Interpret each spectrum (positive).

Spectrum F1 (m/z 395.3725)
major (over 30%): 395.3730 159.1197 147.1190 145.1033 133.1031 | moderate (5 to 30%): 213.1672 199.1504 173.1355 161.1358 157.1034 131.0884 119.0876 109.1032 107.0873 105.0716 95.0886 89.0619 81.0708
Best ion formula, uncertain: C29H47+. A better scan would help confirm this. Eluted at 469 s.

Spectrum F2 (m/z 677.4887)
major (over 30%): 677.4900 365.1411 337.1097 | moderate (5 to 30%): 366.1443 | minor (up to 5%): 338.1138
Best ion formula, uncertain: C34H70NaO11+. This ion alone may not settle the call. (p = 0.71). Eluted at 471 s.

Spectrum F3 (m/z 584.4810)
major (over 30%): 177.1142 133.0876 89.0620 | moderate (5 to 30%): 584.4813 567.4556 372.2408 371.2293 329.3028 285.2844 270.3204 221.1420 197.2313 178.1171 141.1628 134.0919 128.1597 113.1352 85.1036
Best ion formula, uncertain: C30H66NO9+. A better scan would help confirm this. (p = 0.64). Eluted at 473 s.
Chance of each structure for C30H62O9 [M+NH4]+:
CCCCCCCCCCCCCCOCCOCCOCCOCCOCCOCCOCCOCCO (0.31)
not listed (0.69)
Fragment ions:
371.2293 C16H35O9+
177.1142 C8H17O4+
141.1628 C10H21+
133.0876 C6H13O3+

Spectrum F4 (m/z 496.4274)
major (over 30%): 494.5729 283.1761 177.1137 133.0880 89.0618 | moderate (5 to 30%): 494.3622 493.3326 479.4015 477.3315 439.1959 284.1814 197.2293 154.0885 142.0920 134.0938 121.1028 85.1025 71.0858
Best ion formula, uncertain: C26H58NO7+. A better scan would help confirm this. Eluted at 475 s.

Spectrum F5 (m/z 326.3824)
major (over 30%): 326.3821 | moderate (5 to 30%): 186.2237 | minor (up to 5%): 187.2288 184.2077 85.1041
[M]+ of C22H48N; a weak lead is Didecyl-dimethylammonium, CCCCCCCCCC[N+](C)(C)CCCCCCCCCC or something close to it. A better scan would help confirm this. (p = 0.51). Eluted at 478 s.
Chance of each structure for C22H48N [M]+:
Didecyl-dimethylammonium, CCCCCCCCCC[N+](C)(C)CCCCCCCCCC (0.39)
not listed (0.61)
Fragment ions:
326.3821 C22H48N+ precursor
186.2237 C12H28N+ (loss of C10H20)
184.2077 C12H26N+ (loss of C10H22)

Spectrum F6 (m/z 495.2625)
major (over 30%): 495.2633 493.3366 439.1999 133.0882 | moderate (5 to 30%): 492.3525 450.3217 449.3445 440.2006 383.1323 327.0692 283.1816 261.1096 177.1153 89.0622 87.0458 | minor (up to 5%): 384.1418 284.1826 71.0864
Best ion formula, uncertain: C30H40O4P+. A better scan would help confirm this. Eluted at 481 s.

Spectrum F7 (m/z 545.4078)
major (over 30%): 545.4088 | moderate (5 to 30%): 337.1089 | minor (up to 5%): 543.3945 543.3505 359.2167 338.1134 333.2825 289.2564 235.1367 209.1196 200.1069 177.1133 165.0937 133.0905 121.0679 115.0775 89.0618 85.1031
Best ion formula, uncertain: C28H58NaO8+. This ion alone may not settle the call. Eluted at 481 s.

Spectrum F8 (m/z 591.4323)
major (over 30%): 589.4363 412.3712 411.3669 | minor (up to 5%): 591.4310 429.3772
Ion C35H59O7+, likely [M+H]+ of C35H58O7; structure open. A better scan would help confirm this. (p = 0.77). Eluted at 482 s.
Chance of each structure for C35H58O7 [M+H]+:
CCC(CCC(C)C1CCC2C3C(=O)C=C4CC(OC5OC(CO)C(O)C(O)C5O)CCC4(C)C3CCC12C)C(C)C (0.34)
not listed (0.66)
Fragment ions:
591.4310 C35H59O7+ precursor
429.3772 C29H49O2+ (loss of C6H10O5)
411.3669 C29H47O+ (loss of C6H12O6)

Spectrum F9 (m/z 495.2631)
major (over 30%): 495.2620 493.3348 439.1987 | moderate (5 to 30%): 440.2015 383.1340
Best ion formula, uncertain: C30H40O4P+. A better scan would help confirm this. Eluted at 484 s.

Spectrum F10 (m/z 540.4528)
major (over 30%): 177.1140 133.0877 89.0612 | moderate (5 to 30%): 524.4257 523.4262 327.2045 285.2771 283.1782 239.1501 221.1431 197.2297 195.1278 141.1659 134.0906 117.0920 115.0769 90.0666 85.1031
[M+NH4]+ of C28H58O8; a weak lead is CCCCCCCCCCCCCCOCCOCCOCCOCCOCCOCCOCCO or something close to it. Likely class: Organooxygen compounds. A better scan would help confirm this. (p = 0.51). Eluted at 486 s.
Chance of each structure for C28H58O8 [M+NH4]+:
CCCCCCCCCCCCCCOCCOCCOCCOCCOCCOCCOCCO (0.51)
not listed (0.49)
Fragment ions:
523.4262 C28H59O8+ (loss of NH3)
327.2045 C14H31O8+
285.2771 C18H37O2+
239.1501 C10H23O6+
141.1659 C10H21+
117.0920 C6H13O2+
115.0769 C6H11O2+
85.1031 C6H13+

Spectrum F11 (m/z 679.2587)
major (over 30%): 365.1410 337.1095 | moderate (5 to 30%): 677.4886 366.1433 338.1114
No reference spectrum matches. Ranked ion formulas (unconfirmed): C33H43O15+ (score 0.47, explains 78%). Eluted at 487 s.

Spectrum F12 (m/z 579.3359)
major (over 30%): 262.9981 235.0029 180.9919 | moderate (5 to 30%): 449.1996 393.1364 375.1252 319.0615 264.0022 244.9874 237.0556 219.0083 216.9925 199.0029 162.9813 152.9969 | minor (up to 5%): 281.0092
Best ion formula, uncertain: C28H52O10P+. A better scan would help confirm this. Eluted at 493 s.

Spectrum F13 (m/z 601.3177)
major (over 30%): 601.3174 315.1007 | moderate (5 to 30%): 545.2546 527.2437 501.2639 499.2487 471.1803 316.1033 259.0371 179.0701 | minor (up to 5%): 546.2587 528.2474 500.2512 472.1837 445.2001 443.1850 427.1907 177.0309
Ion C28H51NaO10P+, likely [M+Na]+ of C28H51O10P; structure open. A better scan would help confirm this. (p = 0.74). Eluted at 495 s.
Fragment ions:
601.3174 C28H51NaO10P+ precursor
545.2546 C24H43NaO10P+ (loss of C4H8)
527.2437 C24H41NaO9P+ (loss of C4H10O)
471.1803 C20H33NaO9P+ (loss of C8H18O)

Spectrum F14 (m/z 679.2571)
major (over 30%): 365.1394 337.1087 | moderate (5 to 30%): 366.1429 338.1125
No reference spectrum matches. Ranked ion formulas (unconfirmed): C33H43O15+ (score 0.27, explains 86%); C31H44NaO15+ (score 0.10, explains 86%). Eluted at 500 s.

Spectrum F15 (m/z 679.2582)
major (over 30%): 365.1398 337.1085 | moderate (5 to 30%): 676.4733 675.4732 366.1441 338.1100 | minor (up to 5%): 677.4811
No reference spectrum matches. Ranked ion formulas (unconfirmed): C33H43O15+ (score 0.31, explains 75%). Eluted at 502 s.

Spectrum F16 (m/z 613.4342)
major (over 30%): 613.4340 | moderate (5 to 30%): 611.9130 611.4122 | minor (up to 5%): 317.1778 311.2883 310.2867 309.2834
Composition C32H62NaO9+; not identified further. This ion alone may not settle the call. Eluted at 512 s.

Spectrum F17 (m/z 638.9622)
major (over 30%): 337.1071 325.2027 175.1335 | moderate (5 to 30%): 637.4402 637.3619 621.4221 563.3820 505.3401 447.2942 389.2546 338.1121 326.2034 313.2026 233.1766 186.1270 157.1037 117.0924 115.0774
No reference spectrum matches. Formula: undetermined. By mass alone: 115.0774 C6H11O2+. Eluted at 518 s.

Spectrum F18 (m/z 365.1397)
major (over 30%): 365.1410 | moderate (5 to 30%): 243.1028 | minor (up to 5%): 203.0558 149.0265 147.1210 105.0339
Best ion formula, uncertain: C20H22NaO5+. A better scan would help confirm this. (p = 0.72). Eluted at 531 s.
Fragment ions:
365.1410 C20H22NaO5+ precursor
243.1028 C15H15O3+ (loss of C5H7NaO2)
105.0339 C7H5O+

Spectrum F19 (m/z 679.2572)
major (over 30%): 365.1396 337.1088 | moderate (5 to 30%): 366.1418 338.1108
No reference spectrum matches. Ranked ion formulas (unconfirmed): C33H43O15+ (score 0.34, explains 85%); C28H43N2O17+ (score 0.11, explains 85%); C31H44NaO15+ (score 0.09, explains 85%). Eluted at 533 s.

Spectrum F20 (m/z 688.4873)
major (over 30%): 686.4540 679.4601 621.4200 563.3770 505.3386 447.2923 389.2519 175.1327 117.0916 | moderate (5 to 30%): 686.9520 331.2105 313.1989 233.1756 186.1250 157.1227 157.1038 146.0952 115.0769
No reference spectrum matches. Formula: undetermined. Eluted at 541 s.

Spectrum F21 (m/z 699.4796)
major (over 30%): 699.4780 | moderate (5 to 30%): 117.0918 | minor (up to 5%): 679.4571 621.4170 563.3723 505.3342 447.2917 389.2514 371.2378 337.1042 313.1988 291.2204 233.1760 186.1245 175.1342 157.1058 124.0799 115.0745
A weak lead: PC 30:4, C38H68NO8P, [M+H]+. The selected precursor is its M+1 isotope peak. (p = 0.52). Eluted at 541 s.

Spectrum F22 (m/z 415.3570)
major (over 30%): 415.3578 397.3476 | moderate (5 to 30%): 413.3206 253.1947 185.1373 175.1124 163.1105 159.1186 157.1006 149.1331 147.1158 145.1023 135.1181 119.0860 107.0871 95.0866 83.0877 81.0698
Ion C28H47O2+, likely [M+H]+ of C28H46O2; structure open. Likely class: Steroids and steroid derivatives. (p = 0.82). Eluted at 552 s.
Chance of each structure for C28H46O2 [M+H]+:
CC(C)C(C)CCC(C)C1CCC2C3C(C=O)=C4CC(O)CCC4(C)C3CCC12C (0.23)
CCC(CCCC1CCC2C3C(=O)C=C4CC(O)CCC4(C)C3CCC12C)C(C)C (0.09)
CC(CCCC(C)(C)C)C1CCC2C3C(=O)C=C4CC(O)CCC4(C)C3CCC12C (0.08)
7-Ketocampesterol, CC(C)C(C)CCC(C)C1CCC2C3C(=O)C=C4CC(O)CCC4(C)C3CCC12C (0.05)
CC(C)CCCC(C)C1CCC2C3CC=C4CC(O)CC(C=O)C4(C)C3CCC12C (0.04)
not listed (0.51)
Fragment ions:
415.3578 C28H47O2+ precursor
397.3476 C28H45O+ (loss of H2O)
175.1124 C12H15O+
163.1105 C11H15O+
159.1186 C12H15+
157.1006 C12H13+
149.1331 C11H17+
147.1158 C11H15+
145.1023 C11H13+
135.1181 C10H15+
119.0860 C9H11+
107.0871 C8H11+
95.0866 C7H11+
81.0698 C6H9+

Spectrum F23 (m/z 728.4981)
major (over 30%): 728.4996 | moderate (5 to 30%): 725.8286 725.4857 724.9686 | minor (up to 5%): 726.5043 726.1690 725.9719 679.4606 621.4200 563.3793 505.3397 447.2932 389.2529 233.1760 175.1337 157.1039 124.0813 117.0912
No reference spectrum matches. Formula: undetermined. Eluted at 552 s.

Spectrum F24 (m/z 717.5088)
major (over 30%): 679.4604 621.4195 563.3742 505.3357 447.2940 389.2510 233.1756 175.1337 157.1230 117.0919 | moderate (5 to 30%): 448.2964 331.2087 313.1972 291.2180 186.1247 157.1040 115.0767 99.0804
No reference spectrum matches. Ranked ion formulas (unconfirmed): C46H69O6+ (score 0.15, explains 92%). Eluted at 554 s.

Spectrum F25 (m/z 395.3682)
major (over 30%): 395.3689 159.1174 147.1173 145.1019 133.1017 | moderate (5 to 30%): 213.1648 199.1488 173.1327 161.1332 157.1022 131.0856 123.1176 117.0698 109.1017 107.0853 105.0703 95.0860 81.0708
Ion C29H47+, likely [M+H-2H2O]+ of C29H50O2; structure open. Likely class: Steroids and steroid derivatives. (p = 0.90). Eluted at 555 s.
Fragment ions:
395.3689 C29H47+ precursor
213.1648 C16H21+ (loss of C13H26)
199.1488 C15H19+ (loss of C14H28)
173.1327 C13H17+
161.1332 C12H17+
159.1174 C12H15+
157.1022 C12H13+
147.1173 C11H15+
145.1019 C11H13+
133.1017 C10H13+
131.0856 C10H11+
123.1176 C9H15+
117.0698 C9H9+
109.1017 C8H13+
107.0853 C8H11+
105.0703 C8H9+
95.0860 C7H11+
81.0708 C6H9+

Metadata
Organism: Homo sapiens
Instrument: maXis
Preparation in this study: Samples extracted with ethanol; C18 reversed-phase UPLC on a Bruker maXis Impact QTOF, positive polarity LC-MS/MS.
Method: C18 RP-UPLC maXis Impact positive mode
Clinical group: healthy late preterm infant
Material: oral cavity swab
MassIVE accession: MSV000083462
